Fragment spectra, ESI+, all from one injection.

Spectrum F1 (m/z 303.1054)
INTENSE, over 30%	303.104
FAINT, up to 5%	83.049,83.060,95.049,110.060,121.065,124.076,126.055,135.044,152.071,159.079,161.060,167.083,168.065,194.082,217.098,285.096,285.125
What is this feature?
Ion formula probably C11H20NaO8+. This ion alone may not settle the call. Elutes at 121 s.

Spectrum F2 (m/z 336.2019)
INTENSE, over 30%	162.113 [C7H16NO3+]
MODERATE, 5 to 30%	144.102 [C7H14NO2+],304.175 [C14H26NO6+]
FAINT, up to 5%	85.029,99.044 [C5H7O2+],128.071,176.128,304.140,319.127
What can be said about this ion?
Likely formula C15H29NO7 ([M+H]+, ion C15H30NO7+). Elutes at 111 s.

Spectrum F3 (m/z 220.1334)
INTENSE, over 30%	111.044 [C6H7O2+],128.071 [C6H10NO2+],170.081,220.133 [precursor]
MODERATE, 5 to 30%	82.065 [C5H8N+],83.049 [C5H7O+],84.045 [C4H6NO+],86.060 [C4H8NO+],98.060 [C5H8NO+],110.060 [C6H8NO+],113.060 [C6H9O2+],126.055 [C6H8NO2+],152.071 [C8H10NO2+],188.092
FAINT, up to 5%	81.034,118.086,174.128,202.123
Which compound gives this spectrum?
Likely formula C13H17NO2 ([M+H]+, ion C13H18NO2+). Elutes at 115 s.

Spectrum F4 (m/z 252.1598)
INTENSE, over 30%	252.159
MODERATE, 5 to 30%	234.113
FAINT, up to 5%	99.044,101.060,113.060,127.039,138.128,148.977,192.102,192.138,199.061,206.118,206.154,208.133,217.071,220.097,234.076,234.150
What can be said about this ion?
Ion formula probably C14H22NO3+. Elutes at 83 s.

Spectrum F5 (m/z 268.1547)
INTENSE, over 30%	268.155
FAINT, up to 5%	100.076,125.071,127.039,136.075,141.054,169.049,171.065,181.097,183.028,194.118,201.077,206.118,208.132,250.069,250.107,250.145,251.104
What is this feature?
Ion formula probably C14H22NO4+. Elutes at 100 s.

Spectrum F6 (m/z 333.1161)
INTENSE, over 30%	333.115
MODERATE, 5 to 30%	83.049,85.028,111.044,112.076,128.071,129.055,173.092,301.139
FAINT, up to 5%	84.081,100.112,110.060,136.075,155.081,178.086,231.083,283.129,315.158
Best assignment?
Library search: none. No confident formula. Small ions: 173.092 C7H13N2O3+, 155.081 C7H11N2O2+, 136.075 C8H10NO+, 129.055 C6H9O3+, 128.071 C6H10NO2+, 112.076 C6H10NO+, 111.044 C6H7O2+, 110.060 C6H8NO+, 100.112 C6H14N+, 85.028 C4H5O2+, 84.081 C5H10N+, 83.049 C5H7O+. Elutes at 80 s.

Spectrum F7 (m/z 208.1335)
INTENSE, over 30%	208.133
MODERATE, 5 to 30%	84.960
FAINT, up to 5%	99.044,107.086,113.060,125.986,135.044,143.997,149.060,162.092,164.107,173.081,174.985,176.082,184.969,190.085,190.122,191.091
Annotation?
Ion formula probably C12H18NO2+. A better scan would help confirm this. Elutes at 87 s.

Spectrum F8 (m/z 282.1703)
INTENSE, over 30%	282.170 [precursor]
MODERATE, 5 to 30%	170.081 [C8H12NO3+],236.128 [C13H18NO3+]
FAINT, up to 5%	126.055 [C6H8NO2+],149.096 [C10H13O+],151.076 [C9H11O2+],169.050 [C8H9O4+],178.086 [C10H12NO2+],194.118 [C11H16NO2+],197.045,215.055,222.112 [C12H16NO3+],224.093 [C11H14NO4+],240.123 [C12H18NO4+],246.132,264.084,264.124,264.160 [C15H22NO3+]
Which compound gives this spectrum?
Likely formula C15H23NO4 ([M+H]+, ion C15H24NO4+). Elutes at 120 s.

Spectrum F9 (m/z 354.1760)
INTENSE, over 30%	146.081 [C6H12NO3+],304.139 [C13H22NO7+],322.150 [C13H24NO8+]
MODERATE, 5 to 30%	85.029 [C4H5O2+],87.044 [C4H7O2+],98.060 [C5H8NO+],99.044 [C5H7O2+],110.060 [C6H8NO+],111.044 [C6H7O2+],114.055 [C5H8NO2+],160.097 [C7H14NO3+],169.050 [C8H9O4+],176.092 [C7H14NO4+],195.065,336.111,336.148,337.100,337.139
What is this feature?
Likely formula C14H27NO9 ([M+H]+, ion C14H28NO9+). Elutes at 128 s.

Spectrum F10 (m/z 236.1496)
INTENSE, over 30%	86.060 [C4H8NO+],97.029 [C5H5O2+],138.055 [C7H8NO2+],172.097 [C8H14NO3+],204.123 [C9H18NO4+],218.118
MODERATE, 5 to 30%	88.022,98.060 [C5H8NO+],111.044 [C6H7O2+],113.060 [C6H9O2+],126.055 [C6H8NO2+],127.076 [C7H11O2+],142.086 [C7H12NO2+],148.097 [C6H14NO3+],159.065 [C7H11O4+],168.065,176.107,186.077
Annotation?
Ion formula probably C10H22NO5+. Elutes at 75 s.

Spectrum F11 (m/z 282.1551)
INTENSE, over 30%	85.029 [C4H5O2+],86.097 [C5H12N+],87.044 [C4H7O2+],97.028 [C5H5O2+],99.044 [C5H7O2+],113.060 [C6H9O2+],125.060 [C7H9O2+],127.039 [C6H7O3+],136.062,139.039 [C7H7O3+],141.055 [C7H9O3+],155.070 [C8H11O3+],197.045,229.070,264.086,264.163,265.118
MODERATE, 5 to 30%	215.054
Which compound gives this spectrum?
Ion formula probably C11H24NO7+. This ion alone may not settle the call. Elutes at 76 s.

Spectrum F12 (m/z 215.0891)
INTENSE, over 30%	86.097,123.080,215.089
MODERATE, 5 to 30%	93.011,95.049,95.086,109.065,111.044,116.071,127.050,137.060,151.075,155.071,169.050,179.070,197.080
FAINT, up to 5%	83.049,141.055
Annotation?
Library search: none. No confident formula. Small ions: 169.050 C8H9O4+, 141.055 C7H9O3+. Elutes at 93 s.

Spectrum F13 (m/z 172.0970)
INTENSE, over 30%	96.044 [C5H6NO+],113.060 [C6H9O2+],130.966,148.977,172.097 [precursor]
MODERATE, 5 to 30%	85.065 [C5H9O+],89.940,95.049 [C6H7O+],98.060 [C5H8NO+],107.950,110.060 [C6H8NO+],112.076 [C6H10NO+],125.961,154.086 [C8H12NO2+]
FAINT, up to 5%	84.960,109.101,130.086 [C6H12NO2+],131.070 [C6H11O3+]
Best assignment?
Ion formula probably C8H14NO3+. Elutes at 78 s.

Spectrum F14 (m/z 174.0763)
INTENSE, over 30%	100.039 [C4H6NO2+],132.066 [C5H10NO3+],142.050 [C6H8NO3+]
MODERATE, 5 to 30%	96.044 [C5H6NO+],114.055 [C5H8NO2+],128.071 [C6H10NO2+],156.066 [C7H10NO3+],174.076 [precursor]
FAINT, up to 5%	82.029,83.013,86.060,88.076,118.050,118.086
Identity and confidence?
Likely formula C7H11NO4 ([M+H]+, ion C7H12NO4+). Elutes at 97 s.

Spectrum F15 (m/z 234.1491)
INTENSE, over 30%	234.149 [precursor]
MODERATE, 5 to 30%	83.049 [C5H7O+],97.065 [C6H9O+],99.044 [C5H7O2+],125.060 [C7H9O2+],142.086 [C7H12NO2+],202.107
FAINT, up to 5%	86.060 [C4H8NO+],100.076 [C5H10NO+],110.060 [C6H8NO+],111.044 [C6H7O2+],124.076 [C7H10NO+],128.071 [C6H10NO2+],143.070,152.070 [C8H10NO2+],176.107 [C11H14NO+],184.097,216.139 [C14H18NO+]
Which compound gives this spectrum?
The ion is C14H20NO2+. A better scan would help confirm this. Elutes at 102 s.

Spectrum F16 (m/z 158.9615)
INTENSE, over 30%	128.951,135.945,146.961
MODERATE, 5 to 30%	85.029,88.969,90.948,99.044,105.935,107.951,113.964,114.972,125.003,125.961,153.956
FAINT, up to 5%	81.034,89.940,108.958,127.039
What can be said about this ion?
Reads as inorganic or metal-containing ion. Elutes at 82 s.

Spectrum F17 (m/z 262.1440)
INTENSE, over 30%	262.143 [precursor]
FAINT, up to 5%	83.049 [C5H7O+],110.060 [C6H8NO+],111.044 [C6H7O2+],126.055 [C6H8NO2+],152.070 [C8H10NO2+],167.070 [C9H11O3+],170.081 [C8H12NO3+],171.084,198.128 [C14H16N+],200.143 [C14H18N+],212.091,216.102 [C13H14NO2+],216.138 [C14H18NO+],230.102,230.121,244.095,244.136
Annotation?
The ion is C15H20NO3+. Elutes at 103 s.
Chance of each structure for C15H19NO3 [M+H]+: Ximoprofen, CC(C(=O)O)c1ccc(C2CCCC(=NO)C2)cc1 9%; O=C1CCCc2c1c1c(c(=O)n2CCO)CCCC1 3%; none of these 88%

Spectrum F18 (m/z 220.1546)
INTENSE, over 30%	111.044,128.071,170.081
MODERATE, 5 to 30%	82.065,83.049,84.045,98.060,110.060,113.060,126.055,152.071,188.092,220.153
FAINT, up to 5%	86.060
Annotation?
Likely formula C10H21NO4 ([M+H]+, ion C10H22NO4+). Much of the strong signal is not assigned to this ion. Elutes at 113 s.

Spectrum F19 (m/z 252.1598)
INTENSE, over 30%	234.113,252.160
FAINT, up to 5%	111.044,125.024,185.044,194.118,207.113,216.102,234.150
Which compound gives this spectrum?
The ion is C14H22NO3+. This ion alone may not settle the call. Elutes at 113 s.

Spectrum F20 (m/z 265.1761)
INTENSE, over 30%	128.071 [C6H10NO2+],170.081 [C8H12NO3+],188.092 [C8H14NO4+]
MODERATE, 5 to 30%	111.044 [C6H7O2+],126.055 [C6H8NO2+],220.118 [C9H18NO5+]
FAINT, up to 5%	82.065,83.049,84.044,110.060 [C6H8NO+],122.071,152.071,247.108
What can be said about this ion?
Likely formula C11H21NO5 ([M+NH4]+, ion C11H25N2O5+). Elutes at 89 s.

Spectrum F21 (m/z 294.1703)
INTENSE, over 30%	294.170 [precursor]
FAINT, up to 5%	84.045 [C4H6NO+],88.076 [C4H10NO+],111.044 [C6H7O2+],120.081 [C8H10N+],126.055 [C6H8NO2+],138.055 [C7H8NO2+],157.050 [C7H9O4+],194.080 [C10H12NO3+],234.113 [C13H16NO3+],234.149 [C14H20NO2+],244.118,248.165 [C15H22NO2+],262.130,276.086,276.121,276.159 [C16H22NO3+],277.120
Which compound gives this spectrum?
Ion formula probably C16H24NO4+. Elutes at 124 s.

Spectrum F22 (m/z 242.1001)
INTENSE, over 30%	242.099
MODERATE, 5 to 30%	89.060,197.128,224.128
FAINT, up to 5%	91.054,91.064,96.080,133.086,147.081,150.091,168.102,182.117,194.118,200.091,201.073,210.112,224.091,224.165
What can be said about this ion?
The ion is C9H17NNaO5+. This ion alone may not settle the call. Elutes at 109 s.

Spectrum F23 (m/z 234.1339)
INTENSE, over 30%	110.060 [C6H8NO+],111.044 [C6H7O2+],128.071 [C6H10NO2+],142.086 [C7H12NO2+],160.097 [C7H14NO3+],170.081 [C8H12NO3+],184.097 [C9H14NO3+],202.107 [C9H16NO4+]
MODERATE, 5 to 30%	82.065 [C5H8N+],83.049 [C5H7O+],98.060 [C5H8NO+],99.044 [C5H7O2+],100.076 [C5H10NO+],116.071 [C5H10NO2+],124.076 [C7H10NO+],125.060 [C7H9O2+],140.070 [C7H10NO2+],152.071 [C8H10NO2+]
Annotation?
[M+H]+ of C10H19NO5; a weak lead is N-(4-hydroxy-2,5-dimethoxy-6-methyloxan-3-yl)acetamide, COC1OC(C)C(OC)C(O)C1NC(C)=O or something close to it. Elutes at 118 s.

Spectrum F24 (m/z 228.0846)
INTENSE, over 30%	196.058 [C7H11NNaO4+],228.084 [precursor]
MODERATE, 5 to 30%	128.950,150.091,163.940,168.138,181.950,186.955,197.091,210.111,210.149
FAINT, up to 5%	94.065 [C6H8N+],95.085 [C7H11+],105.934,146.961,168.064 [C6H11NNaO3+],192.138,210.074 [C8H13NNaO4+]
Identity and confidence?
Likely formula C8H15NO5 ([M+Na]+, ion C8H15NNaO5+). Elutes at 93 s.

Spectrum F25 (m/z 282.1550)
INTENSE, over 30%	169.050 [C8H9O4+],197.081 [C10H13O4+],215.056,215.092 [C10H15O5+]
MODERATE, 5 to 30%	109.065 [C7H9O+],123.081 [C8H11O+],125.060 [C7H9O2+],137.060 [C8H9O2+],141.055 [C7H9O3+],151.075 [C9H11O2+],169.086 [C9H13O3+],179.071 [C10H11O3+],197.045,229.072,233.103,246.132,264.142,264.164
Annotation?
Ion formula probably C11H24NO7+. Elutes at 99 s.

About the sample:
Source given for the study: environmental samples
Mass spectrometer: Q Exactive
Preparation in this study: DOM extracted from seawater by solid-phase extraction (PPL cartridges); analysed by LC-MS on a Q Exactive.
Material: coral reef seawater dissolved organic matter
Setting: coral reef
Extract: solid-phase extraction (PPL)
Method: Q Exactive LC-MS
Study: DOM - Curacao Coral Reef
MassIVE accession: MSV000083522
